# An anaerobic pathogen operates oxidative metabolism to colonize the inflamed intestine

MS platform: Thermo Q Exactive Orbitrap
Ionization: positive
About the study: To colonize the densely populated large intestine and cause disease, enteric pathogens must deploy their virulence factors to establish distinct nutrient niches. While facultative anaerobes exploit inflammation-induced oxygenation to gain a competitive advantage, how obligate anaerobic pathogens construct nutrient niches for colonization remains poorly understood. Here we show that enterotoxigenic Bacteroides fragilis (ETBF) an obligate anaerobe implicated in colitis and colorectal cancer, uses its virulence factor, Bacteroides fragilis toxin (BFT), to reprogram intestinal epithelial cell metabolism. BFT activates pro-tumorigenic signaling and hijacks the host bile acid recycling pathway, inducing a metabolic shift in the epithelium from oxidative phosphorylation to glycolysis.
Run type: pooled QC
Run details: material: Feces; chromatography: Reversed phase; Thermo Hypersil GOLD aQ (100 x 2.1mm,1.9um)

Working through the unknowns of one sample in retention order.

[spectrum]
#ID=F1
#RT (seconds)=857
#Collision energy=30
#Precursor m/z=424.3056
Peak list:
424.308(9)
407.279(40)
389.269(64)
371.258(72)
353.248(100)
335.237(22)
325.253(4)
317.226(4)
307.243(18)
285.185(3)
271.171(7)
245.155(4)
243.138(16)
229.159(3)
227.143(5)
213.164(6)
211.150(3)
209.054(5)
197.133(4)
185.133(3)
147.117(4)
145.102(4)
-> Likely CC(CCC(=O)O)C1CCC2C3C(=O)C(O)C4CC(O)CCC4(C)C3CCC12C or a close isomer (C24H38O5, [M+NH4]+). Likely class: Steroids and steroid derivatives.
Candidates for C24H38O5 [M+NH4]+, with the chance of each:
- CC(CCC(=O)O)C1CCC2C3C(=O)C(O)C4CC(O)CCC4(C)C3CCC12C: 0.14
- other: 0.86
Annotated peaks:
- 197.133: C15H17+
- 213.164: C16H21+
- 227.143: C16H19O+
- 307.243: C23H31+
- 325.253: C23H33O+ (CH9NO4 lost)
- 335.237: C24H31O+ (H11NO4 lost)
- 353.248: C24H33O2+ (H9NO3 lost)
- 371.258: C24H35O3+ (2 H2O + NH3 lost)
- 389.269: C24H37O4+ (H2O + NH3 lost)
- 407.279: C24H39O5+ (NH3 lost)
- 424.308: C24H42NO5+ (precursor)

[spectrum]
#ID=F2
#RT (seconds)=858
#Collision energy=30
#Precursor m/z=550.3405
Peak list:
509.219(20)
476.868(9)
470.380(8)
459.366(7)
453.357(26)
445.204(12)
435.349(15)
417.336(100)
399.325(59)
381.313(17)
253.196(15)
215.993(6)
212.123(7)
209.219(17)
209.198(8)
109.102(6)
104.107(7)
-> Ion formula C27H52NO8S+; adduct and structure open. A better scan would help confirm this.

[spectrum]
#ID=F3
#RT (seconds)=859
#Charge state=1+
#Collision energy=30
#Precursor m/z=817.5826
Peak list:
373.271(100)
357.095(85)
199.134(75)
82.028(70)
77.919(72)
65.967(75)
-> Ion formula C48H81O10+; adduct and structure open. A better scan would help confirm this.

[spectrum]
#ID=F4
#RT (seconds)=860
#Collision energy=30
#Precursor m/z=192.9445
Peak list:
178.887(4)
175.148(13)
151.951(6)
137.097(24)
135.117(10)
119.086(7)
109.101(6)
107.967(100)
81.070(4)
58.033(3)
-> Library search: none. No confident formula.

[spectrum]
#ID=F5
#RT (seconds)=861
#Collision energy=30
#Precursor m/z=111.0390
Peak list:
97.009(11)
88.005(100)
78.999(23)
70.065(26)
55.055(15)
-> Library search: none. No confident formula. The spectrum may be mixed.

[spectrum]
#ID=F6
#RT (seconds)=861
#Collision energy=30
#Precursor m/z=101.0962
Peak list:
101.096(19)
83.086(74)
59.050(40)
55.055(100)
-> Ion C6H13O+, likely [M+H]+ of C6H12O; structure open.
Annotated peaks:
- 55.055: C4H7+ (C2H6O lost)
- 59.050: C3H7O+ (C3H6 lost)
- 83.086: C6H11+ (H2O lost)
- 101.096: C6H13O+ (precursor)

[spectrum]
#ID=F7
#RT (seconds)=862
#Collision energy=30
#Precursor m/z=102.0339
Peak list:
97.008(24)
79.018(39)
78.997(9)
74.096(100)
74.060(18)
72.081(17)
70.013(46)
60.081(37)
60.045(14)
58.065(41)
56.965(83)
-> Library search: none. No confident formula. The spectrum may be mixed.

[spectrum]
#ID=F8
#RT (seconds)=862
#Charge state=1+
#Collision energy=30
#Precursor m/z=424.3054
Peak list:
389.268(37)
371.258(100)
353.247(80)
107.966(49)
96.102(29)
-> Ion C24H42NO5+, likely [M+NH4]+ of C24H38O5; structure open. Likely class: Steroids and steroid derivatives.
Candidates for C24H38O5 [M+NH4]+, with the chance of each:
- 3-alpha-7-beta-12-keto, CC(CCC(=O)O)C1CCC2C3C(O)CC4CC(O)CCC4(C)C3CC(=O)C12C: 0.30
- 7-Ketodeoxycholic acid, CC(CCC(=O)O)C1CCC2C3C(=O)CC4CC(O)CCC4(C)C3CC(O)C12C: 0.15
- CC(CCC(=O)O)C1CCC2C3OC(=O)CC4CC(O)CCC4(C)C3CCC12C: 0.04
- 3-Dehydrocholic acid, CC(CCC(=O)O)C1CCC2C3C(O)CC4CC(=O)CCC4(C)C3CC(O)C12C: 0.04
- other: 0.47
Annotated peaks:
- 353.247: C24H33O2+ (H9NO3 lost)
- 371.258: C24H35O3+ (2 H2O + NH3 lost)
- 389.268: C24H37O4+ (H2O + NH3 lost)

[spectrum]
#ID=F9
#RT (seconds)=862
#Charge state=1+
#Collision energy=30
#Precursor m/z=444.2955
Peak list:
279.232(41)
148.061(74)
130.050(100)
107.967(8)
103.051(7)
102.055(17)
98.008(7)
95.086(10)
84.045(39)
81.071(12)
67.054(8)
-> [M+H]+ of C23H41NO7; a weak lead is 2-(17-carboxyheptadecanoylamino)pentanedioic acid, O=C(O)CCCCCCCCCCCCCCCCC(=O)NC(CCC(=O)O)C(=O)O or something close to it. Likely class: Carboxylic acids and derivatives.
Candidates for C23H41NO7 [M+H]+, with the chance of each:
- 2-(17-carboxyheptadecanoylamino)pentanedioic acid, O=C(O)CCCCCCCCCCCCCCCCC(=O)NC(CCC(=O)O)C(=O)O: 0.17
- O=C(O)CCC(NC(=O)CCCCCCCC1OC1CCCCCCCCO)C(=O)O (in silico): 0.05
- CCCCCCC(O)CC1OC1CCCCCCCC(=O)NC(CCC(=O)O)C(=O)O (in silico): 0.04
- other: 0.74
Annotated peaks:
- 67.054: C5H7+
- 81.071: C6H9+
- 84.045: C4H6NO+
- 95.086: C7H11+
- 102.055: C4H8NO2+
- 130.050: C5H8NO3+
- 148.061: C5H10NO4+
- 279.232: C18H31O2+

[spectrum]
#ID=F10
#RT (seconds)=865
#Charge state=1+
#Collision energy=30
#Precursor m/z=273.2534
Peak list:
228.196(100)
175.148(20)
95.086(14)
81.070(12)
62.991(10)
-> Best ion formula, uncertain: C15H33N2O2+. A better scan would help confirm this.
Annotated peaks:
- 81.070: C6H9+
- 95.086: C7H11+
- 228.196: C13H26NO2+ (C2H7N lost)

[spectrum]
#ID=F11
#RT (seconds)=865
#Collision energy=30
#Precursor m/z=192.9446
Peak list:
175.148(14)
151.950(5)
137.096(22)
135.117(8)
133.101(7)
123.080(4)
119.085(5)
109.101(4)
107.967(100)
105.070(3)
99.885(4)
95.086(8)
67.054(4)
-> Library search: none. No confident formula.

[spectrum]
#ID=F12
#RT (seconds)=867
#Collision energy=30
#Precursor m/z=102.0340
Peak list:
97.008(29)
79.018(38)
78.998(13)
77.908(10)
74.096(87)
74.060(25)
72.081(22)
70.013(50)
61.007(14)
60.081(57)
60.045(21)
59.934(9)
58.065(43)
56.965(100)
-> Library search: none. No confident formula. The spectrum may be mixed.

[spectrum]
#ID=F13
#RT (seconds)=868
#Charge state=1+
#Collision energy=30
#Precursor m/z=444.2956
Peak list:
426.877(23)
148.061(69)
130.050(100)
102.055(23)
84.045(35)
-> Likely 2-(17-carboxyheptadecanoylamino)pentanedioic acid, O=C(O)CCCCCCCCCCCCCCCCC(=O)NC(CCC(=O)O)C(=O)O or a close isomer (C23H41NO7, [M+H]+).
Candidates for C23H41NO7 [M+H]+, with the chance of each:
- 2-(17-carboxyheptadecanoylamino)pentanedioic acid, O=C(O)CCCCCCCCCCCCCCCCC(=O)NC(CCC(=O)O)C(=O)O: 0.70
- CC(C)(C)OC(=O)CCCCCCCCCCCCC(=O)NC(CCC(=O)O)C(=O)O: 0.09
- other: 0.21
Annotated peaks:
- 84.045: C4H6NO+
- 102.055: C4H8NO2+
- 130.050: C5H8NO3+
- 148.061: C5H10NO4+

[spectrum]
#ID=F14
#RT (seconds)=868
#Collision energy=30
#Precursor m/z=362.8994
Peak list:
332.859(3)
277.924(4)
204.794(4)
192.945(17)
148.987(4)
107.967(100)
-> Likely salt cluster ion: N4O12Na5+.

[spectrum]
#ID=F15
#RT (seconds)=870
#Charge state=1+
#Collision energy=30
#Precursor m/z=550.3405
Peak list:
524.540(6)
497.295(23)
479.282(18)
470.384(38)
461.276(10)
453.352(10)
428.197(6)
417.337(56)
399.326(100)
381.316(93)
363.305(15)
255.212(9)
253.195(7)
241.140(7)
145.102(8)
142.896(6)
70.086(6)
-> Ion formula C27H52NO8S+; adduct and structure open.

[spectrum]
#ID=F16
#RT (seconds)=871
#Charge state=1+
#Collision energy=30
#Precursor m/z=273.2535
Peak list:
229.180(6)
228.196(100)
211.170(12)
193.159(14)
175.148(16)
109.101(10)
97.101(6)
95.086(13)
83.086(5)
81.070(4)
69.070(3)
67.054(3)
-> Best ion formula, uncertain: C15H33N2O2+. A better scan would help confirm this.
Annotated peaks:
- 81.070: C6H9+
- 83.086: C6H11+
- 95.086: C7H11+
- 97.101: C7H13+
- 109.101: C8H13+
- 228.196: C13H26NO2+ (C2H7N lost)
